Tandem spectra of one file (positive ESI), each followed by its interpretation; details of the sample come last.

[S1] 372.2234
89.060	30	C4H9O2+
117.055	100	C5H9O3+
133.086	24	C6H13O3+
161.081	10	C7H13O4+
177.112	5	C8H17O4+
291.123	5
319.118	5
337.128	9
355.140	5
355.196	10	C15H31O9+
Annotation: Tentatively COC(=O)COCCOCCOCCOCCOCCOCCO or a related isomer (C15H30O9, [M+NH4]+). Likely class: Carboxylic acids and derivatives. (p = 0.52). Eluted at 4.0 min.
Chance of each structure for C15H30O9 [M+NH4]+: COC(=O)COCCOCCOCCOCCOCCOCCO 17%; O=C(O)CCOCCOCCOCCOCCOCCOCCO 4%; not listed 79%

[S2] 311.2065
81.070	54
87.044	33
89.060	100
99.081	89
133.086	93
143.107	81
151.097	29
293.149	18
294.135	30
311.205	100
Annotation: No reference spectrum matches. Tentative formulas, best first: C14H31O7+ 0.88. The first would be C14H30O7 as [M+H]+. Under C14H31O7+: fragments: 151.097 C6H15O4+, 143.107 C8H15O2+, 133.086 C6H13O3+, 99.081 C6H11O+, 89.060 C4H9O2+, 87.044 C4H7O2+, 81.070 C6H9+. Eluted at 4.0 min.

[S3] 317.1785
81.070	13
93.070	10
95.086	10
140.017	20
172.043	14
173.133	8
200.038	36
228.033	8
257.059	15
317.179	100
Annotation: Ion formula probably C16H29O4S+. Another ion of the same compound would help confirm this. Eluted at 4.1 min.

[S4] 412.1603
155.071	72	C8H11O3+
331.118	55	C18H19O6+
331.155	38
349.129	52	C18H21O7+
359.112	47	C19H19O7+
359.149	57
377.124	100	C19H21O8+
377.161	61
395.136	84
395.175	41
Annotation: C19H26NO9+; most likely C19H22O9 as [M+NH4]+. No structure assigned. (p = 0.88). Eluted at 4.2 min.

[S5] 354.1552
273.112	34	C16H17O4+
291.123	33	C16H19O5+
301.144	29
319.118	74	C17H19O6+
319.155	49
322.130	38
336.145	49	C17H22NO6+
337.131	100
337.167	32
354.155	70	C17H24NO7+ (precursor)
Annotation: Ion formula C17H24NO7+; adduct and structure open. (p = 0.91). Eluted at 4.2 min.

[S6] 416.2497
89.060	35	C4H9O2+
117.055	100	C5H9O3+
133.086	25	C6H13O3+
161.081	9	C7H13O4+
177.112	6	C8H17O4+
335.113	5
363.145	6
381.118	7
381.156	7
399.218	6
Annotation: Tentatively COC(=O)COCCOCCOCCOCCOCCOCCOCCO or a related isomer (C17H34O10, [M+NH4]+). Likely class: Carboxylic acids and derivatives. (p = 0.52). Eluted at 4.2 min.
Chance of each structure for C17H34O10 [M+NH4]+: COC(=O)COCCOCCOCCOCCOCCOCCOCCO 38%; not listed 62%

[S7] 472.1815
331.118	43	C18H19O6+
359.113	46	C19H19O7+
373.128	51	C20H21O7+
377.123	41	C19H21O8+
391.139	65	C20H23O8+
405.116	37
409.155	39
419.128	74
437.143	100
455.156	45	C21H27O11+
Annotation: Ion formula C21H30NO11+; adduct and structure open. (p = 1.00). Eluted at 4.2 min.

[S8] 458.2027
345.134	59	C19H21O6+
359.150	78	C20H23O6+
363.108	56	C18H19O8+
377.122	75	C19H21O8+
377.161	84
395.129	55
405.117	70
405.155	99	C21H25O8+
423.127	92
423.177	100
Annotation: Ion formula C21H32NO10+; adduct and structure open. (p = 0.99). Eluted at 4.3 min.

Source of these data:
Source given for the study: Ocean Environmental Samples
MS platform: Q Exactive
Method: Q Exactive
Title: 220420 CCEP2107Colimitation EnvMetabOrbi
